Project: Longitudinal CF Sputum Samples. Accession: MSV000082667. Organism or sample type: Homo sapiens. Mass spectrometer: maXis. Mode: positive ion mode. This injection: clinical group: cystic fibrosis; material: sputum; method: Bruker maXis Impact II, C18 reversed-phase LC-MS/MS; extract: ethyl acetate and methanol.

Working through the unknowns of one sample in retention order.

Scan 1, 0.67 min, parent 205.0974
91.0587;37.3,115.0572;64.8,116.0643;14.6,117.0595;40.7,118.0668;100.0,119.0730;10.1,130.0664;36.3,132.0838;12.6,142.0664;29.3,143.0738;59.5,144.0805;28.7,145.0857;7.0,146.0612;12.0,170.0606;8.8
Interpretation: Tentative composition C11H13N2O2+. This scan alone may not settle the call. Much of the strong signal is not assigned to this ion.

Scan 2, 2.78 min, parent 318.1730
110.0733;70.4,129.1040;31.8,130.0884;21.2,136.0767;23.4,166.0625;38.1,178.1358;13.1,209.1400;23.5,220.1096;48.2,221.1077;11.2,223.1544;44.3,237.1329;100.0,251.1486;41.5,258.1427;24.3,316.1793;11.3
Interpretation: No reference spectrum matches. Formula: undetermined.

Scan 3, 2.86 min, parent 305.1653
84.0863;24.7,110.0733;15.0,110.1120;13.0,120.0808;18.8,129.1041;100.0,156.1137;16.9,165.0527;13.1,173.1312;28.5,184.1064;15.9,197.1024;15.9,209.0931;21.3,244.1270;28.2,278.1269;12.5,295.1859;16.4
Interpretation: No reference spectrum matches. Formula: undetermined. Low-mass fragments fit 120.0808 C8H10N+.

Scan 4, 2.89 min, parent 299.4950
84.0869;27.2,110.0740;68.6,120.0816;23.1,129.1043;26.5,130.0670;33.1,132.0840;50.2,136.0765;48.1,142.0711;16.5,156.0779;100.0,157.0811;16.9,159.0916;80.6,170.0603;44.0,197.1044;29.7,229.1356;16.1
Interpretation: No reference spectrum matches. Formula: undetermined.

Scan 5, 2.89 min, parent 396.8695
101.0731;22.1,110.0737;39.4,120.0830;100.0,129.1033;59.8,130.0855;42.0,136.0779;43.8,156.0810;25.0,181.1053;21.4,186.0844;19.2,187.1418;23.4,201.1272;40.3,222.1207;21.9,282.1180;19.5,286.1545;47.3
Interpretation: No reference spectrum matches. Formula: undetermined. Low-mass fragments fit 156.0810 C11H10N+.

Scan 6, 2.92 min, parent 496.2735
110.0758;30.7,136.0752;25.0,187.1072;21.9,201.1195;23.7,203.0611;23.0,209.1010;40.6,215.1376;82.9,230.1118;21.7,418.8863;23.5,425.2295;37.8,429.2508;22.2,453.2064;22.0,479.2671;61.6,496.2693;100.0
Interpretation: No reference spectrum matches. Formula: undetermined.

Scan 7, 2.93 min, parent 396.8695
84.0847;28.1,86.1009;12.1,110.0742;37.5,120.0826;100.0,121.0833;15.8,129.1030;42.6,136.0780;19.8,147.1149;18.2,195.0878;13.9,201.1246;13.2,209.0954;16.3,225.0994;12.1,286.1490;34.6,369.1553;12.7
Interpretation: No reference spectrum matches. Formula: undetermined. Low-mass fragments fit 129.1030 C6H13N2O+.

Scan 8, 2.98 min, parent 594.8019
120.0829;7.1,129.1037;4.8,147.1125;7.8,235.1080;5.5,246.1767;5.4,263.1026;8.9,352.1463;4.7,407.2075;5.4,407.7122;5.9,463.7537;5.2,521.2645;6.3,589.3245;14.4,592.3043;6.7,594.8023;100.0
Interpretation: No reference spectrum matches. Formula: undetermined. Low-mass fragments fit 147.1125 C6H15N2O2+.
